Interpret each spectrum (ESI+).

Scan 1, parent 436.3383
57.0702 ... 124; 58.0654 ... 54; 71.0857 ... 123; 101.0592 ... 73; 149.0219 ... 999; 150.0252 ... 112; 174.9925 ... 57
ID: Likely Diisononyl phthalate, CC(C)CCCCCCOC(=O)c1ccccc1C(=O)OCCCCCCC(C)C or a close isomer (C26H42O4, [M+NH4]+). Likely class: Benzene and substituted derivatives. Retention 3.6 min.
Ranked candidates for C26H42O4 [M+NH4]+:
- Diisononyl phthalate, CC(C)CCCCCCOC(=O)c1ccccc1C(=O)OCCCCCCC(C)C (0.40)
- Bis(3,5,5-trimethylhexyl) phthalate, CC(CCOC(=O)c1ccccc1C(=O)OCCC(C)CC(C)(C)C)CC(C)(C)C (0.06)
- Dinonyl phthalate, CCCCCCCCCOC(=O)c1ccccc1C(=O)OCCCCCCCCC (0.04)
- none of these (0.50)
Assigned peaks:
- 149.0219 C8H5O3+
- 101.0592 C5H9O2+
- 71.0857 C5H11+
- 57.0702 C4H9+

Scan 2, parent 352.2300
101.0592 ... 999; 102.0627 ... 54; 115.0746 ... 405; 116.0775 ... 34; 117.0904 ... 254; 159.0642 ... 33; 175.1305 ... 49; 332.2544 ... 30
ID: Tentative formulas, best first: C16H34NO7+ (score 0.74, explains 74%). If right, neutral C16H30O7, [M+NH4]+. Assuming C16H34NO7+: fragments: 117.0904 C6H13O2+, 115.0746 C6H11O2+, 101.0592 C5H9O2+. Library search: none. Retention 3.6 min.

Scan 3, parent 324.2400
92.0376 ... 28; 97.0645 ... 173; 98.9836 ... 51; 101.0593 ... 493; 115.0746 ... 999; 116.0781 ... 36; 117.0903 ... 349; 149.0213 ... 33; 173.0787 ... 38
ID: By mass alone: 117.0903 C6H13O2+, 115.0746 C6H11O2+, 101.0593 C5H9O2+, 97.0645 C6H9O+. Formula: undetermined. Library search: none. Retention 3.7 min.

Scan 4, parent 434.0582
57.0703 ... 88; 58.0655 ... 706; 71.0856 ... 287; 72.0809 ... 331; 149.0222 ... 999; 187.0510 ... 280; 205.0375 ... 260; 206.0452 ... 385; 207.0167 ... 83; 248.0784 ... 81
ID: By mass alone: 72.0809 C4H10N+, 71.0856 C5H11+, 58.0655 C3H8N+. Tentative formulas, best first: C17H18NNaO9P+ (score 0.15, explains 89%); C18H18ClNNaO8+ (score 0.14, explains 89%). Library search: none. Retention 3.7 min.

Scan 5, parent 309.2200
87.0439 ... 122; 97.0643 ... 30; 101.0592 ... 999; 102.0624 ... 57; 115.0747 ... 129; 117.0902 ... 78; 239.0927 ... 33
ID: By mass alone: 117.0902 C6H13O2+, 101.0592 C5H9O2+, 87.0439 C4H7O2+. Formula: undetermined. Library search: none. Retention 3.8 min.

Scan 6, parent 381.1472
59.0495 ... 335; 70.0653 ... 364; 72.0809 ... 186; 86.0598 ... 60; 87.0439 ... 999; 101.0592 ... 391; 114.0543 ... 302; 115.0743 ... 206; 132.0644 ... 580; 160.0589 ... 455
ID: Tentatively EGTA, O=C(O)CN(CCOCCOCCN(CC(=O)O)CC(=O)O)CC(=O)O (C14H24N2O10, [M+H]+). Likely class: Carboxylic acids and derivatives. Retention 3.8 min.
Ranked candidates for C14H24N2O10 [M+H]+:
- EGTA, O=C(O)CN(CCOCCOCCN(CC(=O)O)CC(=O)O)CC(=O)O (0.57)
- CC(OCCN(CC(=O)O)CC(=O)O)OCCN(CC(=O)O)CC(=O)O (0.06)
- CCN(CC(=O)O)C(OCCOC(C(=O)O)N(CC)CC(=O)O)C(=O)O (0.06)
- O=C(O)CN(CCN(CC(=O)O)C(CCO)(CCO)C(=O)O)CC(=O)O (0.05)
- CCN(CC(=O)O)C(OC(C)OC(C(=O)O)N(CC)CC(=O)O)C(=O)O (0.04)
- none of these (0.22)
Assigned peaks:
- 160.0589 C6H10NO4+
- 132.0644 C5H10NO3+
- 115.0743 C6H11O2+
- 114.0543 C5H8NO2+
- 101.0592 C5H9O2+
- 87.0439 C4H7O2+
- 86.0598 C4H8NO+
- 72.0809 C4H10N+
- 70.0653 C4H8N+
- 59.0495 C3H7O+

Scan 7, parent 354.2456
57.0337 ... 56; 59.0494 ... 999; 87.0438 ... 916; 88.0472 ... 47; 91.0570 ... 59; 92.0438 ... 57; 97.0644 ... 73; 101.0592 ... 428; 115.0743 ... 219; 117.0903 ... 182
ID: C16H36NO7+; most likely C16H32O7 as [M+NH4]+. No structure assigned. Retention 3.8 min.
Assigned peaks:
- 117.0903 C6H13O2+
- 115.0743 C6H11O2+
- 101.0592 C5H9O2+
- 97.0644 C6H9O+
- 87.0438 C4H7O2+
- 59.0494 C3H7O+
- 57.0337 C3H5O+

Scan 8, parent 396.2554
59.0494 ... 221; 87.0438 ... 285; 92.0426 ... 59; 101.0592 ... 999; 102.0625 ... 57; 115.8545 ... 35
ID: Tentative formulas, best first: C18H38NO8+ (score 0.72, explains 75%). If right, neutral C18H34O8, [M+NH4]+. Assuming C18H38NO8+: assigned ions: 101.0592 C5H9O2+, 87.0438 C4H7O2+, 59.0494 C3H7O+. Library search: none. Retention 3.8 min.

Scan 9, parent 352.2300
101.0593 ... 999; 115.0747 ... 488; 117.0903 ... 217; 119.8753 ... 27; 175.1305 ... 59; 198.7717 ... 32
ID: Tentative formulas, best first: C16H34NO7+ (score 0.70, explains 79%). If right, neutral C16H30O7, [M+NH4]+. Assuming C16H34NO7+: peaks explained: 117.0903 C6H13O2+, 115.0747 C6H11O2+, 101.0593 C5H9O2+. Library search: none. Retention 3.8 min.

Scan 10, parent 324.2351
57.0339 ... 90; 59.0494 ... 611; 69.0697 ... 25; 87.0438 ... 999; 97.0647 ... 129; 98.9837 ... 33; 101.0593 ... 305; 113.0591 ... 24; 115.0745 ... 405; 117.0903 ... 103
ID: C15H34NO6+; most likely C15H30O6 as [M+NH4]+. No structure assigned. Retention 3.8 min.
Assigned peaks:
- 117.0903 C6H13O2+
- 115.0745 C6H11O2+
- 101.0593 C5H9O2+
- 97.0647 C6H9O+
- 87.0438 C4H7O2+
- 59.0494 C3H7O+
- 57.0339 C3H5O+

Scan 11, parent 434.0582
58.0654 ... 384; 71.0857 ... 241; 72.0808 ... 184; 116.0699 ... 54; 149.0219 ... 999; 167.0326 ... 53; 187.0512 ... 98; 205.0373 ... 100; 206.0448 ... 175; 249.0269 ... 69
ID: By mass alone: 116.0699 C5H10NO2+, 72.0808 C4H10N+, 71.0857 C5H11+, 58.0654 C3H8N+. Tentative formulas, best first: C18H18ClNNaO8+ (score 0.31, explains 88%). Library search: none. Retention 3.9 min.

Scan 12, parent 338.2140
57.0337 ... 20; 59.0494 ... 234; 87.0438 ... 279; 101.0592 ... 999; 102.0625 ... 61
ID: Ion formula probably C15H32NO7+. Retention 3.9 min.
Ranked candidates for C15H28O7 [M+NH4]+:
- 2-[2-[2-(2-acetyloxypropoxy)propoxy]propoxy]ethyl acetate, CC(=O)OCCOCC(C)OCC(C)OCC(C)OC(C)=O (0.15)
- none of these (0.85)
Assigned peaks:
- 101.0592 C5H9O2+
- 87.0438 C4H7O2+
- 59.0494 C3H7O+

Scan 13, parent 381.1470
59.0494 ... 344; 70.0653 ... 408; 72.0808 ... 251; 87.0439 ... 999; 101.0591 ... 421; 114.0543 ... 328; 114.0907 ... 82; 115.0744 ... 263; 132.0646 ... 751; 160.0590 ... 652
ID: Tentatively EGTA, O=C(O)CN(CCOCCOCCN(CC(=O)O)CC(=O)O)CC(=O)O (C14H24N2O10, [M+H]+). Likely class: Carboxylic acids and derivatives. Retention 4.0 min.
Ranked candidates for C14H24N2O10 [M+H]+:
- EGTA, O=C(O)CN(CCOCCOCCN(CC(=O)O)CC(=O)O)CC(=O)O (0.58)
- CC(OCCN(CC(=O)O)CC(=O)O)OCCN(CC(=O)O)CC(=O)O (0.06)
- CCN(CC(=O)O)C(OCCOC(C(=O)O)N(CC)CC(=O)O)C(=O)O (0.06)
- O=C(O)CN(CCN(CC(=O)O)C(CCO)(CCO)C(=O)O)CC(=O)O (0.05)
- CCN(CC(=O)O)C(OC(C)OC(C(=O)O)N(CC)CC(=O)O)C(=O)O (0.04)
- none of these (0.21)
Assigned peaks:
- 160.0590 C6H10NO4+
- 132.0646 C5H10NO3+
- 115.0744 C6H11O2+
- 114.0907 C6H12NO+
- 114.0543 C5H8NO2+
- 101.0591 C5H9O2+
- 87.0439 C4H7O2+
- 72.0808 C4H10N+
- 70.0653 C4H8N+
- 59.0494 C3H7O+

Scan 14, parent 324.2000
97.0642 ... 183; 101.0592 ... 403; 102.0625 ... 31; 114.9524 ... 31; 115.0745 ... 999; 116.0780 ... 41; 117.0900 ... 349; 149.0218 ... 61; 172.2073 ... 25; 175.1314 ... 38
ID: C14H30NO7+; most likely C14H26O7 as [M+NH4]+. No structure assigned. This scan alone may not settle the call. Retention 4.0 min.
Assigned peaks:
- 149.0218 C8H5O3+
- 117.0900 C6H13O2+
- 115.0745 C6H11O2+
- 101.0592 C5H9O2+
- 97.0642 C6H9O+

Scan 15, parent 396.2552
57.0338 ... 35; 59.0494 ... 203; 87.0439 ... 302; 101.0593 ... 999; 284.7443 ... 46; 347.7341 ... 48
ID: Tentative formulas, best first: C18H38NO8+ (score 0.70, explains 83%). If right, neutral C18H34O8, [M+NH4]+. Assuming C18H38NO8+: assigned ions: 101.0593 C5H9O2+, 87.0439 C4H7O2+, 59.0494 C3H7O+. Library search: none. Retention 4.0 min.

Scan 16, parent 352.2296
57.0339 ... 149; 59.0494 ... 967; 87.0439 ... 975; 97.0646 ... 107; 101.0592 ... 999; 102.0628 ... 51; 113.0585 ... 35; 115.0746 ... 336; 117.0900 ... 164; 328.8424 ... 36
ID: Tentative formulas, best first: C16H34NO7+ (score 0.85, explains 81%). If right, neutral C16H30O7, [M+NH4]+. Assuming C16H34NO7+: assigned ions: 117.0900 C6H13O2+, 115.0746 C6H11O2+, 101.0592 C5H9O2+, 97.0646 C6H9O+, 87.0439 C4H7O2+, 59.0494 C3H7O+, 57.0339 C3H5O+. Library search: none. Retention 4.0 min.

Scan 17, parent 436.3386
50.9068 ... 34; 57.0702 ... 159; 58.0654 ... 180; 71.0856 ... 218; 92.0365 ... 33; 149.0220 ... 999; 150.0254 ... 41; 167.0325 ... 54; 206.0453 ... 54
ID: C26H46NO4+; most likely C26H42O4 as [M+NH4]+. No structure assigned. Likely class: Benzene and substituted derivatives. Retention 4.1 min.
Ranked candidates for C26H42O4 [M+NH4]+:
- Dinonyl phthalate, CCCCCCCCCOC(=O)c1ccccc1C(=O)OCCCCCCCCC (0.11)
- Octyl decyl phthalate, CCCCCCCCCCOC(=O)c1ccccc1C(=O)OCCCCCCCC (0.05)
- 1-O-heptyl 2-O-undecyl benzene-1,2-dicarboxylate, CCCCCCCCCCCOC(=O)c1ccccc1C(=O)OCCCCCCC (0.04)
- bis(2-ethylheptyl) benzene-1,2-dicarboxylate, CCCCCC(CC)COC(=O)c1ccccc1C(=O)OCC(CC)CCCCC (0.03)
- none of these (0.77)
Assigned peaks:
- 167.0325 C8H7O4+
- 149.0220 C8H5O3+
- 71.0856 C5H11+
- 57.0702 C4H9+

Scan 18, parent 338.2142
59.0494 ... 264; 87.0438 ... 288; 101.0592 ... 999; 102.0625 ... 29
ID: Ion formula probably C15H32NO7+. Retention 4.1 min.
Ranked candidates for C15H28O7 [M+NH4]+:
- 2-[2-[2-(2-acetyloxypropoxy)propoxy]propoxy]ethyl acetate, CC(=O)OCCOCC(C)OCC(C)OCC(C)OC(C)=O (0.15)
- none of these (0.85)
Assigned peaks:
- 101.0592 C5H9O2+
- 87.0438 C4H7O2+
- 59.0494 C3H7O+

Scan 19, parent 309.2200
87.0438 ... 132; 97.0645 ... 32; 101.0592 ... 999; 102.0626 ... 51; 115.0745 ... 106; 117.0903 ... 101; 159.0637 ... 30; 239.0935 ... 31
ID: By mass alone: 117.0903 C6H13O2+, 101.0592 C5H9O2+, 87.0438 C4H7O2+. Formula: undetermined. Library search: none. Retention 4.1 min.

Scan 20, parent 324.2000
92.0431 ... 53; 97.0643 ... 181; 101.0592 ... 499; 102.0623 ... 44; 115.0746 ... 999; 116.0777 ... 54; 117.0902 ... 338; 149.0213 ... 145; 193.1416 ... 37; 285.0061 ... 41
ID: By mass alone: 117.0902 C6H13O2+, 115.0746 C6H11O2+, 101.0592 C5H9O2+, 97.0643 C6H9O+. Tentative formulas, best first: C14H30NO7+ (score 0.10, explains 59%). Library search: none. Retention 4.1 min.

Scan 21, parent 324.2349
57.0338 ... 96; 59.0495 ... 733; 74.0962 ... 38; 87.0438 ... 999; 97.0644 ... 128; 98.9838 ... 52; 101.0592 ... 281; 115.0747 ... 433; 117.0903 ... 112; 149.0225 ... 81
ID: C15H34NO6+; most likely C15H30O6 as [M+NH4]+. No structure assigned. Retention 4.2 min.
Assigned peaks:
- 117.0903 C6H13O2+
- 115.0747 C6H11O2+
- 101.0592 C5H9O2+
- 97.0644 C6H9O+
- 87.0438 C4H7O2+
- 59.0495 C3H7O+
- 57.0338 C3H5O+

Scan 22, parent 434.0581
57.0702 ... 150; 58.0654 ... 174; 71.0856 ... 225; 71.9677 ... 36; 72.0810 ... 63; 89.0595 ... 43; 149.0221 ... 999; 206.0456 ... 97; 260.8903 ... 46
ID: By mass alone: 72.0810 C4H10N+, 71.0856 C5H11+, 58.0654 C3H8N+, 57.0702 C4H9+. Tentative formulas, best first: C18H18ClNNaO8+ (score 0.29, explains 88%); C21H12N3O8+ (score 0.20, explains 88%). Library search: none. Retention 4.2 min.

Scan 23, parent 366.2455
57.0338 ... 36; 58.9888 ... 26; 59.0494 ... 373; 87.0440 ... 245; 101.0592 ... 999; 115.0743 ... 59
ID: C17H36NO7+; most likely C17H32O7 as [M+NH4]+. No structure assigned. Retention 4.2 min.
Assigned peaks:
- 115.0743 C6H11O2+
- 101.0592 C5H9O2+
- 87.0440 C4H7O2+
- 59.0494 C3H7O+

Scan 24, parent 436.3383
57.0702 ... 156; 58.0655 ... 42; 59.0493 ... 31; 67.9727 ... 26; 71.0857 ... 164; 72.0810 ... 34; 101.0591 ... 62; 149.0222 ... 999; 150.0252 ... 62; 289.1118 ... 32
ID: Likely Diisononyl phthalate, CC(C)CCCCCCOC(=O)c1ccccc1C(=O)OCCCCCCC(C)C or a close isomer (C26H42O4, [M+NH4]+). Likely class: Benzene and substituted derivatives. Retention 4.3 min.
Ranked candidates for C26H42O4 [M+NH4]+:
- Diisononyl phthalate, CC(C)CCCCCCOC(=O)c1ccccc1C(=O)OCCCCCCC(C)C (0.40)
- Bis(3,5,5-trimethylhexyl) phthalate, CC(CCOC(=O)c1ccccc1C(=O)OCCC(C)CC(C)(C)C)CC(C)(C)C (0.06)
- Dinonyl phthalate, CCCCCCCCCOC(=O)c1ccccc1C(=O)OCCCCCCCCC (0.04)
- none of these (0.50)
Assigned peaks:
- 149.0222 C8H5O3+
- 101.0591 C5H9O2+
- 71.0857 C5H11+
- 57.0702 C4H9+

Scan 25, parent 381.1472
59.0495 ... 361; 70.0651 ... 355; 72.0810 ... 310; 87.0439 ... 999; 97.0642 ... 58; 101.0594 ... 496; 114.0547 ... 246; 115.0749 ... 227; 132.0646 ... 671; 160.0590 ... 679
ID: Tentatively EGTA, O=C(O)CN(CCOCCOCCN(CC(=O)O)CC(=O)O)CC(=O)O (C14H24N2O10, [M+H]+). Likely class: Carboxylic acids and derivatives. Retention 4.3 min.
Ranked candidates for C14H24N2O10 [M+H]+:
- EGTA, O=C(O)CN(CCOCCOCCN(CC(=O)O)CC(=O)O)CC(=O)O (0.57)
- CC(OCCN(CC(=O)O)CC(=O)O)OCCN(CC(=O)O)CC(=O)O (0.06)
- CCN(CC(=O)O)C(OCCOC(C(=O)O)N(CC)CC(=O)O)C(=O)O (0.06)
- O=C(O)CN(CCN(CC(=O)O)C(CCO)(CCO)C(=O)O)CC(=O)O (0.05)
- CCN(CC(=O)O)C(OC(C)OC(C(=O)O)N(CC)CC(=O)O)C(=O)O (0.04)
- none of these (0.22)
Assigned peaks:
- 160.0590 C6H10NO4+
- 132.0646 C5H10NO3+
- 115.0749 C6H11O2+
- 114.0547 C5H8NO2+
- 101.0594 C5H9O2+
- 97.0642 C6H9O+
- 87.0439 C4H7O2+
- 72.0810 C4H10N+
- 70.0651 C4H8N+
- 59.0495 C3H7O+

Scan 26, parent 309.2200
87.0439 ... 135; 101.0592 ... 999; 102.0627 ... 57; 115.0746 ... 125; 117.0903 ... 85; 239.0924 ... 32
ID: By mass alone: 117.0903 C6H13O2+, 101.0592 C5H9O2+, 87.0439 C4H7O2+. Formula: undetermined. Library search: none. Retention 4.3 min.

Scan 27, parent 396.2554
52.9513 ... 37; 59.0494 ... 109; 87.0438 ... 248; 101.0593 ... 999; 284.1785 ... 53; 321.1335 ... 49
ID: Tentative formulas, best first: C18H38NO8+ (score 0.69, explains 74%). If right, neutral C18H34O8, [M+NH4]+. Assuming C18H38NO8+: peaks explained: 101.0593 C5H9O2+, 87.0438 C4H7O2+, 59.0494 C3H7O+. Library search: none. Retention 4.3 min.

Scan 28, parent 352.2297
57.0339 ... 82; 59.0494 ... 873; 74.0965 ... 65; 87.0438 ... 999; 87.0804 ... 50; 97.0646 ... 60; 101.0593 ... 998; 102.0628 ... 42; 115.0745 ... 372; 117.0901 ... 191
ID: Tentative formulas, best first: C16H34NO7+ (score 0.90, explains 84%). Assuming C16H34NO7+: fragments: 117.0901 C6H13O2+, 115.0745 C6H11O2+, 101.0593 C5H9O2+, 97.0646 C6H9O+, 87.0804 C5H11O+, 87.0438 C4H7O2+, 59.0494 C3H7O+, 57.0339 C3H5O+. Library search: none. Retention 4.4 min.

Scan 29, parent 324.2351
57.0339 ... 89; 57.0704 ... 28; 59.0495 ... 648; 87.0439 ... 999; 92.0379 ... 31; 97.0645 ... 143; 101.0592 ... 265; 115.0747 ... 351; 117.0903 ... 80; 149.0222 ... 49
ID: C15H34NO6+; most likely C15H30O6 as [M+NH4]+. No structure assigned. Retention 4.4 min.
Assigned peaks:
- 117.0903 C6H13O2+
- 115.0747 C6H11O2+
- 101.0592 C5H9O2+
- 97.0645 C6H9O+
- 87.0439 C4H7O2+
- 59.0495 C3H7O+
- 57.0339 C3H5O+

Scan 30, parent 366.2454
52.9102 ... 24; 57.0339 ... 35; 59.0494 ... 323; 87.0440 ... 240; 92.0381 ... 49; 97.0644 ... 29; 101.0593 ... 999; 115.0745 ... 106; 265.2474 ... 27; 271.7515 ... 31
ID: C17H36NO7+; most likely C17H32O7 as [M+NH4]+. No structure assigned. Retention 4.4 min.
Assigned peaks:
- 115.0745 C6H11O2+
- 101.0593 C5H9O2+
- 87.0440 C4H7O2+
- 59.0494 C3H7O+

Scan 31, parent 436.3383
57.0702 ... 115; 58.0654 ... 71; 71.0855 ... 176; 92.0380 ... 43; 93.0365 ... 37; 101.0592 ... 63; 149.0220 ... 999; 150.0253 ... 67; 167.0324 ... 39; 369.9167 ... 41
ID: C26H46NO4+; most likely C26H42O4 as [M+NH4]+. No structure assigned. Likely class: Benzene and substituted derivatives. Retention 4.4 min.
Ranked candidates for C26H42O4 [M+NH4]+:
- Dinonyl phthalate, CCCCCCCCCOC(=O)c1ccccc1C(=O)OCCCCCCCCC (0.11)
- Octyl decyl phthalate, CCCCCCCCCCOC(=O)c1ccccc1C(=O)OCCCCCCCC (0.05)
- 1-O-heptyl 2-O-undecyl benzene-1,2-dicarboxylate, CCCCCCCCCCCOC(=O)c1ccccc1C(=O)OCCCCCCC (0.04)
- bis(2-ethylheptyl) benzene-1,2-dicarboxylate, CCCCCC(CC)COC(=O)c1ccccc1C(=O)OCC(CC)CCCCC (0.03)
- none of these (0.77)
Assigned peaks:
- 149.0220 C8H5O3+
- 101.0592 C5H9O2+
- 71.0855 C5H11+
- 57.0702 C4H9+

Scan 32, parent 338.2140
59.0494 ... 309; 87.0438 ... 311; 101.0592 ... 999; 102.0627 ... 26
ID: Ion formula probably C15H32NO7+. Retention 4.5 min.
Ranked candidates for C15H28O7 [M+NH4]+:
- 2-[2-[2-(2-acetyloxypropoxy)propoxy]propoxy]ethyl acetate, CC(=O)OCCOCC(C)OCC(C)OCC(C)OC(C)=O (0.15)
- none of these (0.85)
Assigned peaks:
- 101.0592 C5H9O2+
- 87.0438 C4H7O2+
- 59.0494 C3H7O+

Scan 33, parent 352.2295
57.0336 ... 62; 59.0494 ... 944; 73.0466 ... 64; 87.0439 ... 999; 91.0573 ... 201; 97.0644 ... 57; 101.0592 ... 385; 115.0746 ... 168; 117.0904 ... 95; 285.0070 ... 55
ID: Tentative formulas, best first: C16H34NO7+ (score 0.81, explains 75%). If right, neutral C16H30O7, [M+NH4]+. Assuming C16H34NO7+: fragment formulas: 117.0904 C6H13O2+, 115.0746 C6H11O2+, 101.0592 C5H9O2+, 97.0644 C6H9O+, 87.0439 C4H7O2+, 59.0494 C3H7O+, 57.0336 C3H5O+. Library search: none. Retention 4.5 min.

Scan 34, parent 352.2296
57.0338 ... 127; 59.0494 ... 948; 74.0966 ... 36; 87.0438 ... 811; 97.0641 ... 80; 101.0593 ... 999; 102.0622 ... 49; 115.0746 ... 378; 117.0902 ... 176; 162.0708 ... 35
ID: Tentative formulas, best first: C16H34NO7+ (score 0.85, explains 81%). If right, neutral C16H30O7, [M+NH4]+. Assuming C16H34NO7+: fragments: 117.0902 C6H13O2+, 115.0746 C6H11O2+, 101.0593 C5H9O2+, 97.0641 C6H9O+, 87.0438 C4H7O2+, 59.0494 C3H7O+, 57.0338 C3H5O+. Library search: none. Retention 4.5 min.

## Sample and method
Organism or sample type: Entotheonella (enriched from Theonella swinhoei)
Instrument: Q Exactive
Study: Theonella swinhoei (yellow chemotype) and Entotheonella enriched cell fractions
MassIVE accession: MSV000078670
